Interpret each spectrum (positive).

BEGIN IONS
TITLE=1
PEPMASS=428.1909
287.0920 31
287.1283 33 C17H19O4+
315.1227 34 C18H19O5+
319.1180 32 C17H19O6+
329.1016 33 C18H17O6+ (C2H13NO3 lost)
329.1390 46 C19H21O5+ (CH9NO4 lost)
347.1123 61 C18H19O7+ (C2H11NO2 lost)
347.1497 47 C19H23O6+ (CH7NO3 lost)
365.1232 54 C18H21O8+ (C2H9NO lost)
375.1064 53
375.1449 63 C20H23O7+ (2 H2O + NH3 lost)
393.1171 100
393.1567 61
411.1208 45
END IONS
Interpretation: Ion C20H30NO9+, likely [M+NH4]+ of C20H26O9; structure open. Estimated probability 0.94. RT 4.3 min.

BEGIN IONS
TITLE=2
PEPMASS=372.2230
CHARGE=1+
89.0597 27 C4H9O2+
117.0546 100 C5H9O3+
133.0859 23 C6H13O3+
161.0809 10 C7H13O4+
231.1015 7
245.1172 6
273.1122 9
291.1230 15
309.1333 9
319.1176 15
337.0913 6
337.1284 24
355.1389 13
355.1994 10
END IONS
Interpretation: [M+NH4]+ of C15H30O9; a weak lead is COC(=O)COCCOCCOCCOCCOCCOCCO or something close to it. Likely class: Carboxylic acids and derivatives. Estimated probability 0.51. RT 4.1 min.
Ranked candidates for C15H30O9 [M+NH4]+: COC(=O)COCCOCCOCCOCCOCCOCCO, p=0.17 | O=C(O)CCOCCOCCOCCOCCOCCOCCO, p=0.04 | not listed, p=0.79

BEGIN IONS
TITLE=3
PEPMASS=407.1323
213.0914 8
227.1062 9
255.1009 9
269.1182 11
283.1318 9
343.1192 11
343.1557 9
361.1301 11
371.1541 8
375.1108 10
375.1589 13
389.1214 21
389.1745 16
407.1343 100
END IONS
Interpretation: Ion formula probably C20H23O9+. This scan alone may not settle the call. RT 4.1 min.

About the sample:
Source given for the study: environmental samples
MS platform: Q Exactive
Run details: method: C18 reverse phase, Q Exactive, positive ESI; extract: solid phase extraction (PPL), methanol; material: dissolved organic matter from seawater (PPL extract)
Data set: Lab ETNP 2017 and 2018
Repository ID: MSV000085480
